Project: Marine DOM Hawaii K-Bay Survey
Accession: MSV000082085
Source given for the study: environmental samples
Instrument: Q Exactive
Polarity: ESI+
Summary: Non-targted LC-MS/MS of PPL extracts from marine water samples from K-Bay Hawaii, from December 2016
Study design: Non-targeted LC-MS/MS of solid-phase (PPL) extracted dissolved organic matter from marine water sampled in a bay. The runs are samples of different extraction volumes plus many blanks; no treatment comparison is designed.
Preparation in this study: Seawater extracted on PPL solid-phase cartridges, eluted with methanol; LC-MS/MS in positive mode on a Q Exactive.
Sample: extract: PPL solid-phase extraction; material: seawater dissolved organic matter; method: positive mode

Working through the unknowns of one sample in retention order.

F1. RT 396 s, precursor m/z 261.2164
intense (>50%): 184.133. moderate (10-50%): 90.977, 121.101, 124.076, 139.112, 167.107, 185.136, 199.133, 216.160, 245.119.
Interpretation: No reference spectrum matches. Formula: undetermined.

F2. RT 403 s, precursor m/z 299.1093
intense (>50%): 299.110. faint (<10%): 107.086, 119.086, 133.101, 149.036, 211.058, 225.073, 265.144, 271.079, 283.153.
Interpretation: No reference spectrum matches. Formula: undetermined. By mass alone: 133.101 C10H13+, 119.086 C9H11+, 107.086 C8H11+.

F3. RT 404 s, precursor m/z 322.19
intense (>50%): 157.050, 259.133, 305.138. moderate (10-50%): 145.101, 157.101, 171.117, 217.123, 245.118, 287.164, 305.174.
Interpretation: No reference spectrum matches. Formula: undetermined. By mass alone: 171.117 C13H15+, 157.101 C12H13+, 145.101 C11H13+.

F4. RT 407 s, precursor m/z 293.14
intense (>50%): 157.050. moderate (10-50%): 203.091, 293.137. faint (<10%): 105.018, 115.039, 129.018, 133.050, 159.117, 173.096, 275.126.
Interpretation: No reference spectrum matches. Formula: undetermined.

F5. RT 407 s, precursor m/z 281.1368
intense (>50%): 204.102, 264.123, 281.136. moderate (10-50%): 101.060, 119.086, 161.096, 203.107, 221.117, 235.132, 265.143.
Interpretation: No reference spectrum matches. Formula: undetermined. By mass alone: 119.086 C9H11+.

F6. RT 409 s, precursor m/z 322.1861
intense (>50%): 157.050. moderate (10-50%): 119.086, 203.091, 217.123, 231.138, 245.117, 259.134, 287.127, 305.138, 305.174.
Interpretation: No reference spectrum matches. Formula: undetermined. By mass alone: 119.086 C9H11+.

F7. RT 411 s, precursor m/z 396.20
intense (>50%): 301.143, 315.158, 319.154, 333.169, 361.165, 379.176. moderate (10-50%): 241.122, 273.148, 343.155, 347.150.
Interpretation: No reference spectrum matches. Formula: undetermined.

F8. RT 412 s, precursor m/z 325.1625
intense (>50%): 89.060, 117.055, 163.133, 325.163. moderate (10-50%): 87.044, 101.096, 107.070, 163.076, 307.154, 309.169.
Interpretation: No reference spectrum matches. Formula: undetermined. By mass alone: 163.133 C8H19O3+, 117.055 C5H9O3+, 107.070 C4H11O3+, 89.060 C4H9O2+, 87.044 C4H7O2+. Often a marker: 89.060 (polyethylene glycol unit); isomers are possible.
